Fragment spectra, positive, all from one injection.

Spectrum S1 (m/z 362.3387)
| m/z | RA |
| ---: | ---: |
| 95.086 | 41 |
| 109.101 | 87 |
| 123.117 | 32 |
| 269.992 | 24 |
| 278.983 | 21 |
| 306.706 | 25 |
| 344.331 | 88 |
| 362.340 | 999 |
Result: Tentative formulas, best first: C24H44NO+, score 0.84. If right, neutral C24H43NO, [M+H]+. Assuming C24H44NO+: main product ions: 344.331 C24H42N+, 123.117 C9H15+, 109.101 C8H13+, 95.086 C7H11+. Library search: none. tR 2978 s.

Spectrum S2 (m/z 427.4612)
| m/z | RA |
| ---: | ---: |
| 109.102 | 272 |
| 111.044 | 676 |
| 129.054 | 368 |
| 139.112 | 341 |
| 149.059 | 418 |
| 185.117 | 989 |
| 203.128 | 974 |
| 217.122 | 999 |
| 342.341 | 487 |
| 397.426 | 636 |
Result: Fragments with one fitting formula: 109.102 C8H13+. Formula: undetermined. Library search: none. tR 2979 s.

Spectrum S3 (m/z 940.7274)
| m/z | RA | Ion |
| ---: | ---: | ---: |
| 227.200 | 985 | C14H27O2+ |
| 255.232 | 147 | C16H31O2+ |
| 283.263 | 999 | C18H35O2+ |
Result: [M+NH4]+ of C50H98O14; a weak lead is CCCCCCCCCCCCCCCC(=O)OCCOCCOCCOCCOCCOCCOCCOCCOCCOCCOCCOC(=O)CCCCCCCCCCC or something close to it. (p = 0.63). tR 2981 s.
Chance of each structure for C50H98O14 [M+NH4]+: CCCCCCCCCCCCCCCC(=O)OCCOCCOCCOCCOCCOCCOCCOCCOCCOCCOCCOC(=O)CCCCCCCCCCC: 0.63; not listed: 0.37

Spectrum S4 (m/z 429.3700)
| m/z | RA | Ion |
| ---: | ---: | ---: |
| 173.096 | 206 | C12H13O+ |
| 201.127 | 999 | C14H17O+ |
| 219.138 | 68 | C14H19O2+ |
| 429.373 | 916 | C29H49O2+ precursor |
Result: Best ion formula, uncertain: C29H49O2+. (p = 0.68). tR 2986 s.

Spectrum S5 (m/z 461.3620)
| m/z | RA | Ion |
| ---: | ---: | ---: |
| 95.086 | 118 | C7H11+ |
| 97.101 | 106 | C7H13+ |
| 109.101 | 156 | C8H13+ |
| 111.117 | 82 | C8H15+ |
| 123.117 | 211 | C9H15+ |
| 137.132 | 84 | C10H17+ |
| 140.107 | 81 |  |
| 149.023 | 999 | C8H5O3+ |
| 149.060 | 200 | C9H9O2+ |
| 388.323 | 101 |  |
Result: C29H49O4+; most likely C29H48O4 as [M+H]+. No structure assigned. Class: Benzene and substituted derivatives. (p = 0.84). tR 2990 s.
Chance of each structure for C29H48O4 [M+H]+: 1-O-decyl 2-O-undecyl benzene-1,2-dicarboxylate, CCCCCCCCCCCOC(=O)c1ccccc1C(=O)OCCCCCCCCCC: 0.19; 2-henicosoxycarbonylbenzoic acid, CCCCCCCCCCCCCCCCCCCCCOC(=O)c1ccccc1C(=O)O: 0.07; 1-O-decyl 2-O-(9-methyldecyl) benzene-1,2-dicarboxylate, CCCCCCCCCCOC(=O)c1ccccc1C(=O)OCCCCCCCCC(C)C: 0.03; not listed: 0.71

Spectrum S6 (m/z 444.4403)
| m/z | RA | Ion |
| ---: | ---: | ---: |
| 95.086 | 157 | C7H11+ |
| 97.065 | 186 | C6H9O+ |
| 109.101 | 184 | C8H13+ |
| 111.117 | 178 | C8H15+ |
| 115.075 | 597 | C6H11O2+ |
| 136.076 | 220 |  |
| 191.106 | 999 |  |
| 192.110 | 390 |  |
| 324.361 | 638 | C22H46N+ |
| 358.310 | 132 |  |
Result: Best ion formula, uncertain: C27H58NO3+. A better scan would help confirm this. (p = 0.72). tR 3000 s.

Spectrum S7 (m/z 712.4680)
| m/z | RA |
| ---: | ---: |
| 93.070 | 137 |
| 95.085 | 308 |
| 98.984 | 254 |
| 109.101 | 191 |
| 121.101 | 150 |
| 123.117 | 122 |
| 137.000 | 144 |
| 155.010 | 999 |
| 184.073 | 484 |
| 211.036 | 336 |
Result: Fragments with one fitting formula: 123.117 C9H15+, 121.101 C9H13+, 109.101 C8H13+, 95.085 C7H11+, 93.070 C7H9+. Formula: undetermined. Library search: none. tR 3007 s.

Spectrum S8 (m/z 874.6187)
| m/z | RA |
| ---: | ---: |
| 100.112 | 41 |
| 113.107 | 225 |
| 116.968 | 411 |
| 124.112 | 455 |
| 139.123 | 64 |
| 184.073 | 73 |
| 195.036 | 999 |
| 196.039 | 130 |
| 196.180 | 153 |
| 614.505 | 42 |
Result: Fragments with one fitting formula: 139.123 C8H15N2+, 124.112 C8H14N+, 113.107 C6H13N2+. Formula: undetermined. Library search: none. tR 3009 s.

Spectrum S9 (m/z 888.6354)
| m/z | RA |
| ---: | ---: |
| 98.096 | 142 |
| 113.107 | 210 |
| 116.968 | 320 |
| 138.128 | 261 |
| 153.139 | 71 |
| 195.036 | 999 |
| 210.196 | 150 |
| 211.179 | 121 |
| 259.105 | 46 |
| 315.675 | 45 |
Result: Fragments with one fitting formula: 153.139 C9H17N2+, 138.128 C9H16N+, 113.107 C6H13N2+, 98.096 C6H12N+. Formula: undetermined. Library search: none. tR 3009 s.

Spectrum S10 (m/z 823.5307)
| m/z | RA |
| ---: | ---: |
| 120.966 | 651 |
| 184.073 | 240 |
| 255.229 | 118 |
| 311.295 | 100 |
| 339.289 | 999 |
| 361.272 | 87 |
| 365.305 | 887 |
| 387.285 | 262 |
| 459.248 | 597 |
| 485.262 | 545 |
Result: Formula: undetermined. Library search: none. tR 3013 s.

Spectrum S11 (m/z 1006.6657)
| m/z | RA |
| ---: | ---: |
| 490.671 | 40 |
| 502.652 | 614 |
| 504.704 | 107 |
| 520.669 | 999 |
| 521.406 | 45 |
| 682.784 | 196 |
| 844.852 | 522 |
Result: The ion is C52H96NO17+. A better scan would help confirm this. Much of the strong signal is not assigned to this ion. tR 3021 s.

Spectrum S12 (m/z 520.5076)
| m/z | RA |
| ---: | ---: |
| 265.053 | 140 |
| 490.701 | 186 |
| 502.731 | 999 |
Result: The ion is C34H66NO2+. A better scan would help confirm this. Much of the strong signal is not assigned to this ion. tR 3022 s.

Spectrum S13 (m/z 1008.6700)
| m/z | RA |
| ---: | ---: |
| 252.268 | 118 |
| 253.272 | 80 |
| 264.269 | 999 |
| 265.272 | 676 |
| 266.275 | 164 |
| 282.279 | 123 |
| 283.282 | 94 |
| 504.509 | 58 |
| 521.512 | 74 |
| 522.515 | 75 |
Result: Best ion formula, uncertain: C52H96NO17+. What was isolated is the M+2 isotope of that ion. (p = 0.70). tR 3025 s.

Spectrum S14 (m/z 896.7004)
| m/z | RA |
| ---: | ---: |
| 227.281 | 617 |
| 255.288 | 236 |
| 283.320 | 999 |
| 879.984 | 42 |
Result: Best ion formula, uncertain: C48H98NO13+. A better scan would help confirm this. Much of the strong signal is not assigned to this ion. tR 3029 s.

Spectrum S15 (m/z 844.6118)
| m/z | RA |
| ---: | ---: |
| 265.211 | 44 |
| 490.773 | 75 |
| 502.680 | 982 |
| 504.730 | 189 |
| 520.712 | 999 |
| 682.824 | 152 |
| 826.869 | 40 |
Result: The ion is C46H86NO12+. A better scan would help confirm this. Much of the strong signal is not assigned to this ion. tR 3035 s.

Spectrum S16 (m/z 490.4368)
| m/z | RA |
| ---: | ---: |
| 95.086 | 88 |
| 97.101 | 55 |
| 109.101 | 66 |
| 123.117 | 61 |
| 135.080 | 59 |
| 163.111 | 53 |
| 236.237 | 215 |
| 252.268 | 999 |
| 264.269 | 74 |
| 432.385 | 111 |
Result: Fragments with one fitting formula: 123.117 C9H15+, 109.101 C8H13+, 97.101 C7H13+, 95.086 C7H11+. Tentative formulas, best first: C30H56N3O2+, score 0.19. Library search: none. tR 3038 s.

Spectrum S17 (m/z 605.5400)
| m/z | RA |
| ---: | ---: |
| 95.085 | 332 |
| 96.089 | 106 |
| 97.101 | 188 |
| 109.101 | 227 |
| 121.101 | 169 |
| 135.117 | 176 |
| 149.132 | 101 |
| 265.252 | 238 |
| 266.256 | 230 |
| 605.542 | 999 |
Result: Fragments with one fitting formula: 149.132 C11H17+, 135.117 C10H15+, 121.101 C9H13+, 109.101 C8H13+, 97.101 C7H13+, 95.085 C7H11+. Formula: undetermined. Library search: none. tR 3041 s.

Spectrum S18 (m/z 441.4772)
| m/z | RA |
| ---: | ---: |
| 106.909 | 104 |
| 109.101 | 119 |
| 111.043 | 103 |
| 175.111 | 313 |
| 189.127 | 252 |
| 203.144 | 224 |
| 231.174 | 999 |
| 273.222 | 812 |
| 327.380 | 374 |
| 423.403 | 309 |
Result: Fragments with one fitting formula: 109.101 C8H13+. Formula: undetermined. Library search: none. tR 3045 s.

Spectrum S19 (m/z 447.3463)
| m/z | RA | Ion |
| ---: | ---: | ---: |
| 95.086 | 104 | C7H11+ |
| 97.101 | 59 | C7H13+ |
| 109.101 | 105 | C8H13+ |
| 121.028 | 151 | C7H5O2+ |
| 123.117 | 83 | C9H15+ |
| 135.080 | 54 | C9H11O+ |
| 149.023 | 323 | C8H5O3+ |
| 149.060 | 999 | C9H9O2+ |
| 161.096 | 61 | C11H13O+ |
| 179.107 | 128 | C11H15O2+ |
Result: Best ion formula, uncertain: C28H47O4+. (p = 0.84). tR 3045 s.

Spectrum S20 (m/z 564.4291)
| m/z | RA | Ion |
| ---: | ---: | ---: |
| 97.101 | 46 | C7H13+ |
| 102.985 | 206 | C3H3O2S+ |
| 109.101 | 46 | C8H13+ |
| 111.117 | 52 | C8H15+ |
| 120.995 | 999 | C3H5O3S+ |
| 123.117 | 49 | C9H15+ |
| 140.143 | 86 |  |
| 193.016 | 148 | C6H9O5S+ |
Result: C30H62NO6S+; most likely C30H58O6S as [M+NH4]+. No structure assigned. (p = 0.81). tR 3049 s.
Chance of each structure for C30H58O6S [M+NH4]+: Propanoic acid, 3,3'-sulfonylbis-, didodecyl ester, CCCCCCCCCCCCOC(=O)CCS(=O)(=O)CCC(=O)OCCCCCCCCCCCC: 0.46; not listed: 0.54

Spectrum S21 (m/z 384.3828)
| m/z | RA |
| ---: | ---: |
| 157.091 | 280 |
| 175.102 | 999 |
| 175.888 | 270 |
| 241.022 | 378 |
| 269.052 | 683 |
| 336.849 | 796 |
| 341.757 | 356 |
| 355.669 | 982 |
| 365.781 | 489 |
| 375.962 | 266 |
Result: The ion is C24H50NO2+. Much of the strong signal is not assigned to this ion. tR 3056 s.

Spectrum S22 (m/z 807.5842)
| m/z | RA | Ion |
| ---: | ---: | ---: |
| 184.073 | 999 | C5H15NO4P+ |
| 185.077 | 117 |  |
| 233.068 | 169 | C8H14N2O4P+ |
| 720.464 | 72 |  |
Result: Probably PC 34:2;O2, C42H80NO10P, as [M+NH4]+. (p = 0.84). tR 3059 s.

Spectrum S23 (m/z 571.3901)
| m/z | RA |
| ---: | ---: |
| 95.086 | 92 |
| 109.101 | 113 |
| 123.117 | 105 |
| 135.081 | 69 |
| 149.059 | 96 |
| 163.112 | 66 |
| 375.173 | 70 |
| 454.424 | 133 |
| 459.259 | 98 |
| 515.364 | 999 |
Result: Fragments with one fitting formula: 163.112 C11H15O+, 135.081 C9H11O+, 123.117 C9H15+, 109.101 C8H13+, 95.086 C7H11+. Formula: undetermined. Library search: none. tR 3060 s.

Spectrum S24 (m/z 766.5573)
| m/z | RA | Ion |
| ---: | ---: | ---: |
| 124.111 | 92 |  |
| 155.011 | 214 | C3H8O5P+ |
| 184.073 | 999 | C5H15NO4P+ |
| 185.077 | 135 |  |
| 211.036 | 107 | C6H12O6P+ |
| 377.267 | 99 | C23H37O4+ |
| 398.097 | 80 |  |
| 549.313 | 120 |  |
| 577.486 | 96 |  |
| 661.436 | 96 |  |
Result: Best ion formula, uncertain: C40H81NO10P+. (p = 0.80). tR 3068 s.

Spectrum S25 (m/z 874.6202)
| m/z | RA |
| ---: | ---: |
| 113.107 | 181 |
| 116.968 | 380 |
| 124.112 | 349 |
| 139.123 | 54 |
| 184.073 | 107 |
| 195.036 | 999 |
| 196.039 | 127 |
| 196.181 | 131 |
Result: Fragments with one fitting formula: 139.123 C8H15N2+, 124.112 C8H14N+, 113.107 C6H13N2+. Formula: undetermined. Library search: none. tR 3073 s.

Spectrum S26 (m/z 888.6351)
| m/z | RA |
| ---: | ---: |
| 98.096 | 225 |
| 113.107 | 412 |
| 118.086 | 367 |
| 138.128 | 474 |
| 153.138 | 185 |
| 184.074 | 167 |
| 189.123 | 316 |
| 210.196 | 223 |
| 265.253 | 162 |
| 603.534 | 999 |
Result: Fragments with one fitting formula: 153.138 C9H17N2+, 138.128 C9H16N+, 118.086 C5H12NO2+, 113.107 C6H13N2+, 98.096 C6H12N+. Formula: undetermined. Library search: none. tR 3074 s.

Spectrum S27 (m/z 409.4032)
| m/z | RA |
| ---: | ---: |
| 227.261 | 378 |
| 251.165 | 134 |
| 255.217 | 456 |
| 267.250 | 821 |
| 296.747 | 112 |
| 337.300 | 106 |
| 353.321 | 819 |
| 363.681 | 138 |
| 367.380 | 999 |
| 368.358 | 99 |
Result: Best ion formula, uncertain: C27H53O2+. A better scan would help confirm this. Much of the strong signal is not assigned to this ion. tR 3077 s.

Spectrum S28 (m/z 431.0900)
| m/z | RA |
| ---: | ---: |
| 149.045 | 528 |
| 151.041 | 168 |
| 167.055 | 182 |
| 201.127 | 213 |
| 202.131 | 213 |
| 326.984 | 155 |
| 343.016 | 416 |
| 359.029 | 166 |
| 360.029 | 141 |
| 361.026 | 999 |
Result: Tentative formulas, best first: C20H19N2O7S+, score 0.17. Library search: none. tR 3084 s.

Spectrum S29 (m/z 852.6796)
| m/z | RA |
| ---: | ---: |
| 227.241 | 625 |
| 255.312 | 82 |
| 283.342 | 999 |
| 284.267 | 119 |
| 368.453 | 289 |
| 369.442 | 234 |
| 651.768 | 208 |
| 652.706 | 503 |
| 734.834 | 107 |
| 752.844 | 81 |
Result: Best ion formula, uncertain: C46H94NO12+. A better scan would help confirm this. Much of the strong signal is not assigned to this ion. tR 3087 s.

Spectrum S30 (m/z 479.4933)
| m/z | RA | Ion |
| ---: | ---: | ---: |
| 98.096 | 103 | C6H12N+ |
| 99.092 | 999 | C5H11N2+ |
| 112.076 | 45 | C6H10NO+ |
| 123.117 | 207 | C9H15+ |
| 140.143 | 646 | C9H18N+ |
| 155.154 | 106 | C9H19N2+ |
| 169.133 | 45 | C9H17N2O+ |
| 406.404 | 63 | C27H52NO+ (loss of C4H11N) |
| 423.338 | 104 |  |
| 479.493 | 471 | C31H63N2O+ precursor |
Result: C31H63N2O+; most likely C31H62N2O as [M+H]+. No structure assigned. (p = 0.90). tR 3094 s.
Chance of each structure for C31H62N2O [M+H]+: CCCCCCCCCCCCCCCCCCCCCC(=O)NC1CC(C)(C)NC(C)(C)C1 (in silico): 0.18; not listed: 0.82

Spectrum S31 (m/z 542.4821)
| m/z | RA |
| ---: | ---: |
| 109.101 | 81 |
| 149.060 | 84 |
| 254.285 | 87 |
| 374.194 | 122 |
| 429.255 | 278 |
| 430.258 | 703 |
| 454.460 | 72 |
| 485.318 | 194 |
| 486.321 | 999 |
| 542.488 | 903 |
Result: Fragments with one fitting formula: 109.101 C8H13+. Formula: undetermined. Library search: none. tR 3106 s.

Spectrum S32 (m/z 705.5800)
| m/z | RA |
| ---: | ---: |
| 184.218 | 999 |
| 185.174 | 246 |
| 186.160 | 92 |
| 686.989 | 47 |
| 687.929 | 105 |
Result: Tentative formulas, best first: C47H77O4+, score 0.09. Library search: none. tR 3113 s.

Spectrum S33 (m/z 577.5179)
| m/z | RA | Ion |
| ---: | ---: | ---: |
| 93.070 | 196 | C7H9+ |
| 95.086 | 999 | C7H11+ |
| 97.101 | 388 | C7H13+ |
| 107.086 | 201 | C8H11+ |
| 109.101 | 569 | C8H13+ |
| 111.117 | 162 | C8H15+ |
| 121.101 | 461 | C9H13+ |
| 123.117 | 256 | C9H15+ |
| 135.117 | 337 | C10H15+ |
| 149.132 | 128 | C11H17+ |
Result: C37H69O4+; most likely C37H70O5 as [M+H-H2O]+. No structure assigned. (p = 0.92). tR 3114 s.

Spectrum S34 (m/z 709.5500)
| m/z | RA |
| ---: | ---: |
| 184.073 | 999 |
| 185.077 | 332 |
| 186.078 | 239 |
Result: Tentative formulas, best first: C37H78N2O8P+, score 0.08. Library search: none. tR 3116 s.

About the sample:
Source: Homo sapiens
Acquired on: LTQ Orbitrap Velos
Sample: method: lipidomics LC-MS/MS positive mode, HSS T3 column, LTQ Orbitrap Velos; material: primary human airway epithelial cells; treatment: mock infection; time: 48 h
Dataset: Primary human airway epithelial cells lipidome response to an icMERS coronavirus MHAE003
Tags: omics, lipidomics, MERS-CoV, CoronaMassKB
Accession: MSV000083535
